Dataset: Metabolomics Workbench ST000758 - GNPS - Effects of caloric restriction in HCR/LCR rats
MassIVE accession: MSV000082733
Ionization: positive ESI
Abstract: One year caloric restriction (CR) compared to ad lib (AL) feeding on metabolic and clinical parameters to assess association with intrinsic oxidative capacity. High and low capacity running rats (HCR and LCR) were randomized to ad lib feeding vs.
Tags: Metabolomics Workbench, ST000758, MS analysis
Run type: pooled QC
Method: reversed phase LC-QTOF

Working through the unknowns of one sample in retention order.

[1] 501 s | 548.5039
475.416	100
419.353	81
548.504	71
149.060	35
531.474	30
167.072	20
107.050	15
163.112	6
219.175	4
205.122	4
[M+NH4]+ of C35H62O3; probably Irganox 1076, CCCCCCCCCCCCCCCCCCOC(=O)CCc1cc(C(C)(C)C)c(O)c(C(C)(C)C)c1 or a near isomer. Class: Fatty Acyls.
Fragment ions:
- 107.050 C7H7O+
- 149.060 C9H9O2+
- 163.112 C11H15O+
- 419.353 C27H47O3+
- 475.416 C31H55O3+ (loss of C4H11N)
- 548.504 precursor
Structure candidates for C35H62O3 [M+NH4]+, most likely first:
- Irganox 1076, CCCCCCCCCCCCCCCCCCOC(=O)CCc1cc(C(C)(C)C)c(O)c(C(C)(C)C)c1: 0.39
- octadecyl 3-(2,3-ditert-butyl-4-hydroxyphenyl)propanoate, CCCCCCCCCCCCCCCCCCOC(=O)CCc1ccc(O)c(C(C)(C)C)c1C(C)(C)C: 0.03
- other: 0.58

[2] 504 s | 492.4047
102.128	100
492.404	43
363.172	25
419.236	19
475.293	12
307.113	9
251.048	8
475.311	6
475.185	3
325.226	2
Tentative composition C30H54NO4+. This scan alone may not settle the call.

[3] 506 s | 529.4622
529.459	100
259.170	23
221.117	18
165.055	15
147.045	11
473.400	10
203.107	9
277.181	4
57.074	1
[M+H]+ of C35H60O3; a weak lead is CCCCCCCCCCCCCCCCCCOC(=O)C=Cc1cc(C(C)(C)C)c(O)c(C(C)(C)C)c1 or something close to it.
Fragment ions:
- 147.045 C9H7O2+
- 165.055 C9H9O3+
- 203.107 C13H15O2+
- 221.117 C13H17O3+
- 259.170 C17H23O2+
- 277.181 C17H25O3+
- 473.400 C31H53O3+ (loss of C4H8)
- 529.459 precursor
Structure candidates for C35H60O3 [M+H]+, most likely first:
- CCCCCCCCCCCCCCCCCCOC(=O)C=Cc1cc(C(C)(C)C)c(O)c(C(C)(C)C)c1: 0.67
- other: 0.33

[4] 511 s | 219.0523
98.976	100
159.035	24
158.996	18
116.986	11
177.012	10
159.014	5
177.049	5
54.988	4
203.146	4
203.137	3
Likely metal adduct ion.

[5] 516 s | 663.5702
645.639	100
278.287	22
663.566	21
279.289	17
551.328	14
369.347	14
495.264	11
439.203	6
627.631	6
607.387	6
Composition C45H75O3+; not identified further. This scan alone may not settle the call. Much of the strong signal is not assigned to this ion.

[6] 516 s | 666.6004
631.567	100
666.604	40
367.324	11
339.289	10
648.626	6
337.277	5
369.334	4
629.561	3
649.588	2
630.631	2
Likely formula C41H76O5 ([M+NH4]+, ion C41H80NO5+). This scan alone may not settle the call.
Fragment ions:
- 339.289 C21H39O3+
- 631.567 C41H75O4+ (loss of H2O + NH3)
- 666.604 precursor

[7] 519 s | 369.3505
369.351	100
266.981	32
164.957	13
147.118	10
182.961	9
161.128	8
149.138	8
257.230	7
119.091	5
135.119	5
Tentative composition C27H45+. This scan alone may not settle the call.

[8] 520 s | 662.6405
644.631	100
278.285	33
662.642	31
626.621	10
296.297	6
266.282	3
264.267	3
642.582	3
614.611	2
Losses from the precursor: H2O to 644.631, 2 H2O to 626.621. No confident formula. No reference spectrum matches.

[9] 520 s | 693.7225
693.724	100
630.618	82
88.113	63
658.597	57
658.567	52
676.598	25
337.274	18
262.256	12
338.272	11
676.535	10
Likely inorganic or metal-containing ion. This scan alone may not settle the call.

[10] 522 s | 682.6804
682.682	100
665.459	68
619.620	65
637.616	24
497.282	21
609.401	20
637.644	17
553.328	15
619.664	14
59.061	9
Small ions: 59.061 C2H7N2+. No confident formula. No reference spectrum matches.

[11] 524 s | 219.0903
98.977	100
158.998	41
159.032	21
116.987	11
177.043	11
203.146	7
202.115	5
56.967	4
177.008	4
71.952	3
Likely metal adduct ion.

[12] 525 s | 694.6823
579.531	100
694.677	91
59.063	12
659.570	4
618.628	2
Likely inorganic or metal-containing ion.

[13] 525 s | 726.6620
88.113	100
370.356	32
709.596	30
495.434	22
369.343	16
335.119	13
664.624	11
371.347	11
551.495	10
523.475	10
Tentative composition C44H88NO6+.

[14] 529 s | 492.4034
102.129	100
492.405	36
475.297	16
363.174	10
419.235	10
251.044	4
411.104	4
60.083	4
Small ions: 102.129 C6H16N+. Tentative formulas, best first: C30H54NO4+, score 0.23. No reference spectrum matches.

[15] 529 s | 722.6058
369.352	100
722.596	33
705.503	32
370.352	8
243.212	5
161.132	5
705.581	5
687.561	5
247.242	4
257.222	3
Probably CE 20:4;O2, C47H76O4, as [M+NH4]+.
Fragment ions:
- 161.132 C12H17+
- 243.212 C18H27+
- 247.242 C18H31+
- 369.352 C27H45+
- 705.581 C47H77O4+ (loss of NH3)

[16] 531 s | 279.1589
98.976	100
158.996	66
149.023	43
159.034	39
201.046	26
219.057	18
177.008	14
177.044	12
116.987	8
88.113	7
Probably not a sample metabolite as such: calcium adduct ion, CaC10H27N2O4+.

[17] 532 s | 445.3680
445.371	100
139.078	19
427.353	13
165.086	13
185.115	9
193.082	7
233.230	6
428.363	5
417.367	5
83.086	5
Tentative composition C29H49O3+.

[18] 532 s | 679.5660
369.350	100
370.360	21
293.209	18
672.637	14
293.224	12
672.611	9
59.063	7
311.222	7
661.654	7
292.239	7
Tentative composition C45H75O4+. This scan alone may not settle the call.

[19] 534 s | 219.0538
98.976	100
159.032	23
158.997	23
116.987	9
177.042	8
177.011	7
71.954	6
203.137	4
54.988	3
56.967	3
Likely metal adduct ion.

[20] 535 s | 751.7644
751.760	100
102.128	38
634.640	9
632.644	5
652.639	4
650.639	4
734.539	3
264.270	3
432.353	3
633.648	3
Small ions: 102.128 C6H16N+. Tentative formulas, best first: C48H99N2O3+, score 0.25. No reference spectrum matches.

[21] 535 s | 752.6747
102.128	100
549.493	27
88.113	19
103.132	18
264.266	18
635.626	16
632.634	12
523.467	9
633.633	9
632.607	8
Small ions: 102.128 C6H16N+. No confident formula. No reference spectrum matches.

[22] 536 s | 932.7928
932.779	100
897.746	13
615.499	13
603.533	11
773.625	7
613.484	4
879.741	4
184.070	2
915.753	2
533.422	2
Composition C57H106NO8+; not identified further.

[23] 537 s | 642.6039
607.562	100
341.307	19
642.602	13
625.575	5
Composition C39H80NO5+; not identified further. This scan alone may not settle the call.

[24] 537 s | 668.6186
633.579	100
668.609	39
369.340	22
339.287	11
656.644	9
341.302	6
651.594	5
Likely formula C41H78O5 ([M+NH4]+, ion C41H82NO5+). Class: Glycerolipids. This scan alone may not settle the call.
Fragment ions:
- 633.579 C41H77O4+ (loss of H2O + NH3)
- 651.594 C41H79O5+ (loss of NH3)

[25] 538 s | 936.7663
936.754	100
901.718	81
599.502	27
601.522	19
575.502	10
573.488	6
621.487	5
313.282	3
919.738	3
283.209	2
Tentative composition C59H102NO7+.

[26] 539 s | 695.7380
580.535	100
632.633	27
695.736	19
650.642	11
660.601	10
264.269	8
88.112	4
Likely inorganic or metal-containing ion.

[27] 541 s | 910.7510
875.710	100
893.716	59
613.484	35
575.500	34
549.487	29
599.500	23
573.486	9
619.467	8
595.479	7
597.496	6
Likely formula C57H96O7 ([M+NH4]+, ion C57H100NO7+). Class: Glycerolipids.
Fragment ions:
- 549.487 C35H65O4+
- 573.486 C37H65O4+
- 613.484 C39H65O5+
- 875.710 C57H95O6+ (loss of H2O + NH3)

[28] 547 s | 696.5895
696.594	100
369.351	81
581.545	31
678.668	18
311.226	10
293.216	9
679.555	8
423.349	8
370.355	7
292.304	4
Likely formula C45H74O4 ([M+NH4]+, ion C45H78NO4+). Class: Steroids and steroid derivatives. This scan alone may not settle the call.
Fragment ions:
- 293.216 C21H27N+•
- 311.226 C21H29NO+•
- 369.351 C27H45+
- 423.349 C26H47O4+
- 696.594 precursor

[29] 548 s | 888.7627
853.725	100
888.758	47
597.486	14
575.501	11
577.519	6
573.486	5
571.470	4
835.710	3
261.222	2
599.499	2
Likely formula C55H98O7 ([M+NH4]+, ion C55H102NO7+). Class: Glycerolipids.
Fragment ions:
- 573.486 C37H65O4+
- 575.501 C37H67O4+
- 577.519 C37H69O4+
- 853.725 C55H97O6+ (loss of H2O + NH3)
- 888.758 precursor

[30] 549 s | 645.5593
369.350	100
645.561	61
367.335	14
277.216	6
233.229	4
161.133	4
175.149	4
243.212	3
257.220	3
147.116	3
Tentatively the lipid CE 18:4 (C45H72O2, [M+H]+).
Fragment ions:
- 161.133 C12H17+
- 277.216 C18H29O2+
- 367.335 C27H43+
- 369.350 C27H45+
- 645.561 precursor

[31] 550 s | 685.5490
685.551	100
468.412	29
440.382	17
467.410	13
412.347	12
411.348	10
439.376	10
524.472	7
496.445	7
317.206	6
Tentative composition C45H74NaO3+. This ion alone may not settle the call.

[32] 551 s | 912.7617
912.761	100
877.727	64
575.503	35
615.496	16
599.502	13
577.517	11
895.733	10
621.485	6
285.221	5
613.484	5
Tentative composition C57H102NO7+.
Fragment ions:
- 285.221 C20H29O+
- 575.503 C37H67O4+
- 577.517 C37H69O4+
- 599.502 C39H67O4+
- 613.484 C39H65O5+
- 615.496 C39H67O5+
- 877.727 C57H97O6+ (loss of H2O + NH3)
- 912.761 precursor

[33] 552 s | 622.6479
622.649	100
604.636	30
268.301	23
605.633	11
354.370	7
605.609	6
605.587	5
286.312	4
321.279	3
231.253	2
Tentative composition C41H84NO2+. This scan alone may not settle the call.

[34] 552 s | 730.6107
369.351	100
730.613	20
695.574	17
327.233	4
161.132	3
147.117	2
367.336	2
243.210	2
Probably CE 22:6;O, C49H76O3, as [M+NH4]+.
Fragment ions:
- 369.351 C27H45+
- 695.574 C49H75O2+ (loss of H2O + NH3)
- 730.613 precursor
